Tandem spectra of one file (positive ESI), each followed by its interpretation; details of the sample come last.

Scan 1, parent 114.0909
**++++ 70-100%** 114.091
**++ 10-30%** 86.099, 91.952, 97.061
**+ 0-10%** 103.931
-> The ion is C6H12NO+. Retention 246 s.

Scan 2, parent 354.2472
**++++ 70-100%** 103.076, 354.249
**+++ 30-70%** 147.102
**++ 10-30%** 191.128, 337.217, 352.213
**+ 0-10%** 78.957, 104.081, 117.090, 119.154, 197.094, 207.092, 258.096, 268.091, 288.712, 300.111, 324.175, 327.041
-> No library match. Ranked ion formulas (unconfirmed): C16H36NO7+, score 0.34. Low-mass fragments fit 147.102 C7H15O3+, 103.076 C5H11O2+. Retention 234 s.

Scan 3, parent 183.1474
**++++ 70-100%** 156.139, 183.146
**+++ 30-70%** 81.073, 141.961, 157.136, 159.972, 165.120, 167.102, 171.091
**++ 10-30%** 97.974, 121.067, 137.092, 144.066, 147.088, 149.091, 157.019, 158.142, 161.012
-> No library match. No formula scored well. Retention 249 s.

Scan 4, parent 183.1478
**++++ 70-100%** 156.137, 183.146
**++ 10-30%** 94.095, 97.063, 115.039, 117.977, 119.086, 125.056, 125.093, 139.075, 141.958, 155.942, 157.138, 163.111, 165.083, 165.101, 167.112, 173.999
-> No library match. Ranked ion formulas (unconfirmed): C10H19N2O+, score 0.12. Neutral losses: HCN to 156.137. Retention 239 s.

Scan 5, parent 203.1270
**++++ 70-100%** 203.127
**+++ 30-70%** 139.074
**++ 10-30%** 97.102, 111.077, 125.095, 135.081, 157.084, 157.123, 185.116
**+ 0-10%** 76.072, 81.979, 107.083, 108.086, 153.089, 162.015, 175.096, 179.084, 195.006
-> C10H19O4+; most likely C10H18O4 as [M+H]+. No structure assigned. Retention 241 s.

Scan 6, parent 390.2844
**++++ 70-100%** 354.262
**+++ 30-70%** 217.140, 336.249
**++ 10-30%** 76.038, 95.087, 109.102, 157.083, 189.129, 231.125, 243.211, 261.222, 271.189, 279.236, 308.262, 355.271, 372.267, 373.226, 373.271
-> Best ion formula, uncertain: C20H40NO6+. Retention 241 s.

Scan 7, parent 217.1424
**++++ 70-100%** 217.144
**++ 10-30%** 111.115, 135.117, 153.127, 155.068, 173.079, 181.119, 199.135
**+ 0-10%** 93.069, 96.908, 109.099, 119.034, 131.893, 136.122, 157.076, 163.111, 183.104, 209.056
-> Best ion formula, uncertain: C11H21O4+. Retention 242 s.

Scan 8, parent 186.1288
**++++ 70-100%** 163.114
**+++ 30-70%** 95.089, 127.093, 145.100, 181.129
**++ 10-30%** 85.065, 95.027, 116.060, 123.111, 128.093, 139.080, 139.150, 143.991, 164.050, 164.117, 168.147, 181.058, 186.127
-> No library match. No formula scored well. Low-mass fragments fit 145.100 C11H13+. Retention 239 s.

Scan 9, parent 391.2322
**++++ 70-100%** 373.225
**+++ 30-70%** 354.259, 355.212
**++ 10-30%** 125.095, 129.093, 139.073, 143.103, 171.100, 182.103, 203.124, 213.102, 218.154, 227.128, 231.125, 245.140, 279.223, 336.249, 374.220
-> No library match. No formula scored well. Neutral losses: 2 H2O to 355.212. Retention 245 s.

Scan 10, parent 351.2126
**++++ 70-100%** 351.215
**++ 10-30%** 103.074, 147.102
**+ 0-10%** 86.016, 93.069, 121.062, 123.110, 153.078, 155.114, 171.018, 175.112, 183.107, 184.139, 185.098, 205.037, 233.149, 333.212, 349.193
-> Best ion formula, uncertain: C18H32NaO5+. This ion alone may not settle the call. Retention 234 s.

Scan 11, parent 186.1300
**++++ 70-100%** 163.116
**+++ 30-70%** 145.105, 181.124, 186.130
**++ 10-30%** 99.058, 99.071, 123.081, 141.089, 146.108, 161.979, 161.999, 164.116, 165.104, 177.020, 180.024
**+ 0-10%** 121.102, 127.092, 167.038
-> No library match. No formula scored well. Retention 243 s.

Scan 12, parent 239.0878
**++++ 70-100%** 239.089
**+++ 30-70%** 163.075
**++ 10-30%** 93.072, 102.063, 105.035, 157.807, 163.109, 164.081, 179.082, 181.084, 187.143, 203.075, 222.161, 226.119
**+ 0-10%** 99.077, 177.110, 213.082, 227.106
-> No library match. No formula scored well. Retention 247 s.

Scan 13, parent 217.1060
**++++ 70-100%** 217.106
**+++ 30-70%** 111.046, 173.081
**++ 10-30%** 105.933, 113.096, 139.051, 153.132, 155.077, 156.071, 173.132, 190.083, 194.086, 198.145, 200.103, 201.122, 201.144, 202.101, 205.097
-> Best ion formula, uncertain: C10H17O5+. Some main peaks are unassigned, so the spectrum may be mixed. Retention 240 s.

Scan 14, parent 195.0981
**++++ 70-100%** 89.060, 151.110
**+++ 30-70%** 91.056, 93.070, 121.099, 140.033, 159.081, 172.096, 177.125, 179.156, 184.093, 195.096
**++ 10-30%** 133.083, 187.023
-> The ion is C9H16NaO3+. This ion alone may not settle the call. Retention 235 s.

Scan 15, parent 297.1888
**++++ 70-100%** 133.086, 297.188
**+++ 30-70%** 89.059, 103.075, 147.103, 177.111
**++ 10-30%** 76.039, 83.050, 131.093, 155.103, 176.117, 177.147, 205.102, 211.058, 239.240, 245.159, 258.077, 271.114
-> C13H29O7+; most likely C13H28O7 as [M+H]+. No structure assigned. Retention 235 s.

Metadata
Sample origin: Homo sapiens
Acquired on: maXis
Preparation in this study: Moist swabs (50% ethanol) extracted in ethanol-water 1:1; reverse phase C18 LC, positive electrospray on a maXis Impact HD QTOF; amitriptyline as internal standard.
Study design: Forensic study of skin chemistry from swabs of volunteers' hands (fingers and palm) and of their personal objects such as phones, keys and wallets. Samples come from many healthy volunteers, analysed by LC-MS/MS.
Material: skin swab, pinky finger
Clinical group: healthy
Method: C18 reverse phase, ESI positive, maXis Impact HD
Extract: ethanol-water (1:1)
Data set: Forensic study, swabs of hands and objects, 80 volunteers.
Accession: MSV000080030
